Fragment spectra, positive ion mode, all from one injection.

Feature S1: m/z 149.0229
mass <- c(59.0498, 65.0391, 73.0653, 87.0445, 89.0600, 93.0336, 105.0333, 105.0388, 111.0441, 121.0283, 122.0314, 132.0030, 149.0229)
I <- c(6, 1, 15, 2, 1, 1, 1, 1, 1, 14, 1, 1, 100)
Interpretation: Ion formula C8H5O3+; adduct and structure open. RT = 471 s

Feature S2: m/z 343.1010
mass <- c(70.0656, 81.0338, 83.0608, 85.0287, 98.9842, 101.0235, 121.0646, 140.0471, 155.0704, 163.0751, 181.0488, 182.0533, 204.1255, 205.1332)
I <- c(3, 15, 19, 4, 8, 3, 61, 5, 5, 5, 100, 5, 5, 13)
annotation <- c(NA, "C5H5O+", NA, NA, NA, NA, "C8H9O+", NA, "C8H11O3+", "C10H11O2+", "C9H9O4+", NA, NA, NA)
Interpretation: Tentative composition C15H19O9+. RT = 461 s.
Candidates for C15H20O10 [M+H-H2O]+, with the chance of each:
- COc1cc(C(=O)OCC2OC(O)C(O)C(O)C2O)cc(OC)c1O (0.21)
- Benzoic acid + 1O, 2MeO, O-Hex, COc1cc(C(=O)OC2OC(CO)C(O)C(O)C2O)cc(OC)c1O (0.04)
- COc1cc(C(=O)OCC(O)C(O)C(O)C(O)C=O)cc(OC)c1O (in silico) (0.03)
- none of these (0.72)

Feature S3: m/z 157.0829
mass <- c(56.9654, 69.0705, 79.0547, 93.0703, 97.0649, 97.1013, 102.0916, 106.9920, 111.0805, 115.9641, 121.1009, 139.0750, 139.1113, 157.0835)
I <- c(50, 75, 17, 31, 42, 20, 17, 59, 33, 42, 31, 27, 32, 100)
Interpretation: Tentative composition C6H14NaO3+. This scan alone may not settle the call. Much of the strong signal is not assigned to this ion. RT = 462 s

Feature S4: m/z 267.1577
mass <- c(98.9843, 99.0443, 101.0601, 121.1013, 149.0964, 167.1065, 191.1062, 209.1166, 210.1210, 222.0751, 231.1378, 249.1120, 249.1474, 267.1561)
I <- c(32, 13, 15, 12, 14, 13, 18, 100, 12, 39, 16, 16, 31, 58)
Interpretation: Mass differences fit H2O to 249.1474, 2 H2O to 231.1378, C6H10O4 to 121.1013. By mass alone: 149.0964 C10H13O+, 121.1013 C9H13+, 101.0601 C5H9O2+, 99.0443 C5H7O2+. RT = 471 s

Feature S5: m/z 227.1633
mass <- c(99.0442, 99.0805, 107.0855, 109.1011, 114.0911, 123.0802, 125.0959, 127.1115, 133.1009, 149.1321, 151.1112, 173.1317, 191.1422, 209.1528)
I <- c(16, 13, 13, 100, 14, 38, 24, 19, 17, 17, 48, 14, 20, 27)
annotation <- c("C5H7O2+", "C6H11O+", "C8H11+", "C8H13+", NA, "C8H11O+", "C8H13O+", "C8H15O+", "C10H13+ (loss of C3H10O3)", "C11H17+ (loss of C2H6O3)", "C10H15O+ (loss of C3H8O2)", "C13H17+ (loss of 3 H2O)", "C13H19O+ (loss of 2 H2O)", "C13H21O2+ (loss of H2O)")
Interpretation: Likely formula C13H22O3 ([M+H]+, ion C13H23O3+). RT = 464 s.
Candidates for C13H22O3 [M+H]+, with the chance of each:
- 6,6-dimethyl-2,5,10-undecanetrione, CC(=O)CCCC(C)(C)C(=O)CCC(C)=O (0.19)
- none of these (0.81)

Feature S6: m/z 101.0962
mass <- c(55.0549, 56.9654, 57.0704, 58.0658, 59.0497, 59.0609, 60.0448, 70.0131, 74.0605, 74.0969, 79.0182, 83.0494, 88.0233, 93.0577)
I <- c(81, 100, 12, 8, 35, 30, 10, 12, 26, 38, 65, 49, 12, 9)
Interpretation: Tentative composition C6H13O+. This scan alone may not settle the call. Much of the strong signal is not assigned to this ion. RT = 470 s

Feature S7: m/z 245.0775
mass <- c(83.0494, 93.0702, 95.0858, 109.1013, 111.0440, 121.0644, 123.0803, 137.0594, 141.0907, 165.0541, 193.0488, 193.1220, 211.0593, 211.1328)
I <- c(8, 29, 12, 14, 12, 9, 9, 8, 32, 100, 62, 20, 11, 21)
annotation <- c("C5H7O+", "C7H9+", "C7H11+", "C8H13+", "C6H7O2+", "C8H9O+", "C8H11O+", "C8H9O2+", "C8H13O2+", "C9H9O3+ (loss of C3H5NaO)", "C10H9O4+ (loss of C2H5Na)", NA, NA, NA)
Interpretation: Likely formula C12H14O4 ([M+Na]+, ion C12H14NaO4+). This scan alone may not settle the call. RT = 461 s.
Candidates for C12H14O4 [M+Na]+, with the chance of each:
- dimecrotic acid, COc1ccc(C(C)=CC(=O)O)c(OC)c1 (0.24)
- 4-(4-ethoxyphenyl)-4-oxobutanoic acid, CCOc1ccc(C(=O)CCC(=O)O)cc1 (0.04)
- none of these (0.72)

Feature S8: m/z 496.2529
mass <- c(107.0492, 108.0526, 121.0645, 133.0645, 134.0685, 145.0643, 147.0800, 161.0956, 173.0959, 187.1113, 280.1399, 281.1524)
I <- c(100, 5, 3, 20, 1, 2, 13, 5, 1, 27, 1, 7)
annotation <- c("C7H7O+", NA, NA, "C9H9O+", NA, NA, "C10H11O+", "C11H13O+", NA, "C13H15O+", NA, NA)
Interpretation: Tentatively OCC1OC(OC(CCc2ccc(O)cc2)CC(O)CCc2ccc(O)cc2)C(O)C(O)C1O or a related isomer (C25H34O9, [M+NH4]+). RT = 470 s.
Candidates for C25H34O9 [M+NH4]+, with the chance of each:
- OCC1OC(OC(CCc2ccc(O)cc2)CC(O)CCc2ccc(O)cc2)C(O)C(O)C1O (0.52)
- OCC1OC(OC(CCc2ccc(O)cc2)C(O)CCCc2ccc(O)cc2)C(O)C(O)C1O (0.06)
- none of these (0.42)

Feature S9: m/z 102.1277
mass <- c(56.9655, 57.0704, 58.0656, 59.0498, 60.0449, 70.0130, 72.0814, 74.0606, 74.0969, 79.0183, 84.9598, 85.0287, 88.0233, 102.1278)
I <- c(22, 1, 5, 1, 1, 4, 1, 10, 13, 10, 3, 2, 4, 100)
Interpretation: Tentative composition C6H16N+. RT = 463 s

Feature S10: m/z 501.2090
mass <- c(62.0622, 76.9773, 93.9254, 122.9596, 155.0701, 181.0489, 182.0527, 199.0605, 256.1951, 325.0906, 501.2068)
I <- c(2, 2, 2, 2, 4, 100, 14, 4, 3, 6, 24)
annotation <- c(NA, NA, NA, NA, NA, "C9H9O4+", NA, NA, NA, NA, "C25H34NaO9+ precursor")
Interpretation: Tentatively OCC1OC(OC(CCc2ccc(O)cc2)CC(O)CCc2ccc(O)cc2)C(O)C(O)C1O or a related isomer (C25H34O9, [M+Na]+). This ion alone may not settle the call. RT = 472 s

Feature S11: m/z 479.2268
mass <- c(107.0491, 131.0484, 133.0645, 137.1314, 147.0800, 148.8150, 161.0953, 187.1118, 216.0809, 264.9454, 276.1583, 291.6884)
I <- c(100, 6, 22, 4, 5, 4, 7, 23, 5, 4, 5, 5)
annotation <- c("C7H7O+", "C9H7O+", "C9H9O+", "C10H17+", "C10H11O+", NA, "C11H13O+", "C13H15O+", NA, NA, NA, NA)
Interpretation: Tentatively OCC1OC(OC(CCc2ccc(O)cc2)CC(O)CCc2ccc(O)cc2)C(O)C(O)C1O or a related isomer (C25H34O9, [M+H]+). RT = 470 s.
Candidates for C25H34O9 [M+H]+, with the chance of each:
- OCC1OC(OC(CCc2ccc(O)cc2)CC(O)CCc2ccc(O)cc2)C(O)C(O)C1O (0.60)
- OCC1OC(OC(CCCCc2ccc(O)c(O)c2)CCc2ccc(O)cc2)C(O)C(O)C1O (0.05)
- none of these (0.35)

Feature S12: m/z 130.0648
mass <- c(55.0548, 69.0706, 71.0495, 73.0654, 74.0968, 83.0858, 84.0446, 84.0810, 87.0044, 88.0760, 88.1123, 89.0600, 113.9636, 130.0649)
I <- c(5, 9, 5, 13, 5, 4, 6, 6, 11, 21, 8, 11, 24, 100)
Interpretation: Tentative composition C9H8N+. This spectrum alone may not be enough to confirm it. RT = 458 s

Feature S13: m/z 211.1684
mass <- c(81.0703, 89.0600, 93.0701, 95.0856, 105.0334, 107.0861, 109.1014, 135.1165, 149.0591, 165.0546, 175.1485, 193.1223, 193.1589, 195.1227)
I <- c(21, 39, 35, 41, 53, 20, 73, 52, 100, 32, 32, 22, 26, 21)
annotation <- c("C6H9+", NA, "C7H9+", "C7H11+", NA, "C8H11+", "C8H13+", "C10H15+ (loss of C3H8O2)", NA, NA, "C13H19+ (loss of 2 H2O)", NA, "C13H21O+ (loss of H2O)", NA)
Interpretation: Likely formula C13H22O2 ([M+H]+, ion C13H23O2+). RT = 465 s

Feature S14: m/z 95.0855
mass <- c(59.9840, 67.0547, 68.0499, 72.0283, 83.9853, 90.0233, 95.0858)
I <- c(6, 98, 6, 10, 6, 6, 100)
annotation <- c(NA, "C5H7+ (loss of C2H4)", NA, NA, NA, NA, "C7H11+ precursor")
Interpretation: Ion formula C7H11+; adduct and structure open. This scan alone may not settle the call. RT = 476 s

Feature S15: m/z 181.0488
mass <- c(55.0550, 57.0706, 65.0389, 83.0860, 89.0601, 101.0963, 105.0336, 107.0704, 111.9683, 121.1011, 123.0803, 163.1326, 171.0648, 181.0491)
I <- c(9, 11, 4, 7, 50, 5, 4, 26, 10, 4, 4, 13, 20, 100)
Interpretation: Tentative composition C9H9O4+. RT = 474 s

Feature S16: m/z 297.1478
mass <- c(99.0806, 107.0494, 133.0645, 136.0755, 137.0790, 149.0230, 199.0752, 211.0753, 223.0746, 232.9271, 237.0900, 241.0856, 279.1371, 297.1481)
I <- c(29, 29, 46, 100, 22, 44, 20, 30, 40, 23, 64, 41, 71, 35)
annotation <- c("C6H11O+", "C7H7O+", "C9H9O+", NA, NA, "C8H5O3+", "C13H11O2+ (loss of C6H10O)", "C14H11O2+ (loss of C5H10O)", "C15H11O2+ (loss of C4H10O)", NA, "C16H13O2+ (loss of C3H8O)", "C15H13O3+ (loss of C4H8)", "C19H19O2+ (loss of H2O)", "C19H21O3+ precursor")
Interpretation: Likely formula C19H20O3 ([M+H]+, ion C19H21O3+). RT = 474 s

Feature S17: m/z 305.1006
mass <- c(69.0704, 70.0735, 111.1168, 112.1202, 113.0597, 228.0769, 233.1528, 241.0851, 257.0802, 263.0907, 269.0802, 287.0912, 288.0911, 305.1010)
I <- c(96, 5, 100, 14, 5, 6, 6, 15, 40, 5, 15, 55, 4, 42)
annotation <- c("C5H9+", NA, NA, NA, "C6H9O2+", NA, NA, "C15H13O3+ (loss of CH2O2 + H2O)", "C15H13O4+ (loss of CH4O2)", "C14H15O5+ (loss of C2H2O)", "C16H13O4+ (loss of 2 H2O)", "C16H15O5+ (loss of H2O)", NA, "C16H17O6+ precursor")
Interpretation: Likely formula C16H16O6 ([M+H]+, ion C16H17O6+). RT = 469 s.
Candidates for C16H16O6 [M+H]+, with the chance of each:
- Symplocosidin, COc1cc(C2Oc3cc(O)cc(O)c3CC2O)ccc1O (0.35)
- 4'-O-Methylcatechin, COc1ccc(C2Oc3cc(O)cc(O)c3CC2O)cc1O (0.10)
- none of these (0.55)

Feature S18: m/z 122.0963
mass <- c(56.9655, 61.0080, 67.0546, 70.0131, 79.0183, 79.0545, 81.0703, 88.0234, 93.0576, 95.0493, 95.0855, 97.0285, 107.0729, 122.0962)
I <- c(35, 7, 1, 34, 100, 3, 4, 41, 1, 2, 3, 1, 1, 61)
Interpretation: Ion formula C8H12N+; adduct and structure open. This scan alone may not settle the call. Much of the strong signal is not assigned to this ion. RT = 473 s

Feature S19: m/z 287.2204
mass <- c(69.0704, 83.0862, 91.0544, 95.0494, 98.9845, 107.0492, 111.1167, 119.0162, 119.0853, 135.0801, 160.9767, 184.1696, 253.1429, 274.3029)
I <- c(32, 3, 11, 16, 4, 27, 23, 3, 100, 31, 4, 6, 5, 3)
annotation <- c("C5H9+", NA, "C7H7+", "C6H7O+", NA, "C7H7O+", "C8H15+", NA, "C9H11+", "C9H11O+", NA, NA, NA, NA)
Interpretation: [M+H]+ of C16H30O4, probably 2,2,4-Trimethyl-1,3-pentadienol diisobutyrate, CC(C)C(=O)OCC(C)(C)C(OC(=O)C(C)C)C(C)C. RT = 468 s.
Candidates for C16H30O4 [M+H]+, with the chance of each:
- 2,2,4-Trimethyl-1,3-pentadienol diisobutyrate, CC(C)C(=O)OCC(C)(C)C(OC(=O)C(C)C)C(C)C (0.80)
- none of these (0.20)

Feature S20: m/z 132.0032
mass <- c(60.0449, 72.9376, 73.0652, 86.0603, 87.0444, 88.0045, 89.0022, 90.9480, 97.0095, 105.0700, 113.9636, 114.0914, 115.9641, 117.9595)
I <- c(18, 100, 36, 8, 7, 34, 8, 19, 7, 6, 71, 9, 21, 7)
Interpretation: Unknown. RT = 468 s

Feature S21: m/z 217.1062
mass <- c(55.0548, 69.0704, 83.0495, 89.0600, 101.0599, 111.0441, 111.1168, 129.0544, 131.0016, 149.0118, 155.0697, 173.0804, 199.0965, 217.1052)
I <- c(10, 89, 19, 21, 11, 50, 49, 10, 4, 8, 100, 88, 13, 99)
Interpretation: Mass differences fit H2O to 199.0965, C6H10O5 to 55.0548. Tentative formulas, best first: C10H17O5+ (89% of fragment height); C9H14N4NaO+ (54% of fragment height). Under C10H17O5+: fragment formulas: 199.0965 C10H15O4+, 173.0804 C8H13O4+, 155.0697 C8H11O3+, 129.0544 C6H9O3+, 111.1168 C8H15+, 111.0441 C6H7O2+, 101.0599 C5H9O2+, 89.0600 C4H9O2+, 83.0495 C5H7O+, 69.0704 C5H9+, 55.0548 C4H7+. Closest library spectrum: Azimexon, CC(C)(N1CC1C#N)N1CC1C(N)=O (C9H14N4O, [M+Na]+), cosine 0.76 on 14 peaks; too weak to name it. RT = 462 s

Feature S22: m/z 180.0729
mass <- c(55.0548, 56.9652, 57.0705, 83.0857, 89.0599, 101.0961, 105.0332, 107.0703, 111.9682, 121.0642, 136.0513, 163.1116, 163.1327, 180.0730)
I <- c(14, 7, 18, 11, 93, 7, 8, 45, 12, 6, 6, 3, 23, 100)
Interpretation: By mass alone: 107.0703 C4H11O3+, 89.0599 C4H9O2+. Often a marker: 89.0599 (polyethylene glycol unit); isomers are possible. RT = 461 s

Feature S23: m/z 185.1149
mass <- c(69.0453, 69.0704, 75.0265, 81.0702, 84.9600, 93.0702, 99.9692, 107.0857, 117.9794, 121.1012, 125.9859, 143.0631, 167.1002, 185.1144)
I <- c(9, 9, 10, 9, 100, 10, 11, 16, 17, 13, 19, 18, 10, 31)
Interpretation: Not annotated. RT = 464 s

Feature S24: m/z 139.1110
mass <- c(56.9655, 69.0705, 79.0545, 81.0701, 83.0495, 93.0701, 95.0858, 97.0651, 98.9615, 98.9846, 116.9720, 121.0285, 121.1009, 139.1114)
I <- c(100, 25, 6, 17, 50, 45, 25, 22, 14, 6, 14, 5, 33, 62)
annotation <- c(NA, "C5H9+ (loss of C4H6O)", "C6H7+ (loss of C3H8O)", "C6H9+ (loss of C3H6O)", "C5H7O+ (loss of C4H8)", "C7H9+ (loss of C2H6O)", "C7H11+ (loss of C2H4O)", "C6H9O+ (loss of C3H6)", NA, NA, NA, NA, "C9H13+ (loss of H2O)", "C9H15O+ precursor")
Interpretation: Ion formula C9H15O+; adduct and structure open. RT = 472 s

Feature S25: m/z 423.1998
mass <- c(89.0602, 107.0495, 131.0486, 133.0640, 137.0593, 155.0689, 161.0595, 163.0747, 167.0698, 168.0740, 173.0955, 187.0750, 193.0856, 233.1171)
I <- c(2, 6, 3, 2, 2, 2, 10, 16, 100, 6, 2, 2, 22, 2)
annotation <- c(NA, "C7H7O+", NA, NA, NA, NA, "C10H9O2+", "C10H11O2+", "C9H11O3+", NA, NA, NA, "C11H13O3+", NA)
Interpretation: Tentatively 5,5'-Dimethoxysecoisolariciresinol, COc1cc(CC(CO)C(CO)Cc2cc(OC)c(O)c(OC)c2)cc(OC)c1O (C22H30O8, [M+H]+). RT = 460 s.
Candidates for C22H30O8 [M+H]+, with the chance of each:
- 5,5'-Dimethoxysecoisolariciresinol, COc1cc(CC(CO)C(CO)Cc2cc(OC)c(O)c(OC)c2)cc(OC)c1O (0.54)
- COc1cc(CC(O)C(O)CC(O)CCc2cc(OC)c(O)c(OC)c2)ccc1O (0.04)
- none of these (0.42)

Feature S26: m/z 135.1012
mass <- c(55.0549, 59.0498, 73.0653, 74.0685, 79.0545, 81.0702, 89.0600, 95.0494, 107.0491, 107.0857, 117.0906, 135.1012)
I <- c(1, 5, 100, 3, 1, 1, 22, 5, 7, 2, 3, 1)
annotation <- c(NA, "C3H7O+ (loss of C3H8O2)", "C4H9O+ from *CCOCC", NA, NA, NA, "C4H9O2+ (loss of C2H6O)", NA, NA, NA, NA, "C6H15O3+ precursor")
Interpretation: [M+H]+ of C6H14O3, probably 2-(2-Ethoxyethoxy)ethanol, CCOCCOCCO. RT = 463 s.
Candidates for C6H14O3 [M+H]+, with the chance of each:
- 2-(2-Ethoxyethoxy)ethanol, CCOCCOCCO (0.80)
- none of these (0.20)

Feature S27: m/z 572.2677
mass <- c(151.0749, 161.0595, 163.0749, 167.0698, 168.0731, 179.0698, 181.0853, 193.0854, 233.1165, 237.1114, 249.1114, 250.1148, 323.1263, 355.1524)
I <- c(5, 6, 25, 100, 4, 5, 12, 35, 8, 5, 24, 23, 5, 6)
annotation <- c("C9H11O2+", "C10H9O2+", "C10H11O2+", "C9H11O3+", NA, "C10H11O3+", "C10H13O3+", "C11H13O3+", "C14H17O3+", "C13H17O4+", "C14H17O4+", NA, NA, NA)
Interpretation: Tentatively Ssioriside, COc1cc(CC(CO)C(COC2OCC(O)C(O)C2O)Cc2cc(OC)c(O)c(OC)c2)cc(OC)c1O or a related isomer (C27H38O12, [M+NH4]+). RT = 459 s.
Candidates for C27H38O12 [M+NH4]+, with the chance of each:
- Ssioriside, COc1cc(CC(CO)C(COC2OCC(O)C(O)C2O)Cc2cc(OC)c(O)c(OC)c2)cc(OC)c1O (0.67)
- none of these (0.33)

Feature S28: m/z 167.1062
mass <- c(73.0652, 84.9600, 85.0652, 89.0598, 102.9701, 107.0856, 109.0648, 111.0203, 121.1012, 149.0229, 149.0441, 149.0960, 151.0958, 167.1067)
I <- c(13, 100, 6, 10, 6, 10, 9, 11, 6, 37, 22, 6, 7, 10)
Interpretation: Likely formula C10H14O2 ([M+H]+, ion C10H15O2+). Much of the strong signal is not assigned to this ion. RT = 469 s

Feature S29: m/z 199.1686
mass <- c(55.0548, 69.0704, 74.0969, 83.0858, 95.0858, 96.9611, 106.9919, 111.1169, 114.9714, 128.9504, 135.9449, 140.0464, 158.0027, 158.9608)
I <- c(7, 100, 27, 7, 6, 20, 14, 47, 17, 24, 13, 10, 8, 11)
annotation <- c("C4H7+", "C5H9+", NA, "C6H11+", "C7H11+", NA, NA, "C8H15+ (loss of C4H8O2)", NA, NA, NA, NA, NA, NA)
Interpretation: Likely formula C12H22O2 ([M+H]+, ion C12H23O2+). This scan alone may not settle the call. RT = 468 s

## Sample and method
Organisms in the study include: Bacteria, Fungi
MS platform: Q Exactive Plus
Preparation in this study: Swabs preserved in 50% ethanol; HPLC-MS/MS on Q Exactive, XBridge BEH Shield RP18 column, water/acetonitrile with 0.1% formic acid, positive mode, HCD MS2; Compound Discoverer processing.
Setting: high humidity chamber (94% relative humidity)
Material: building material coupon swab
Dataset: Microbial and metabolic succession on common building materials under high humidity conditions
Tags: metabolomics, built environment
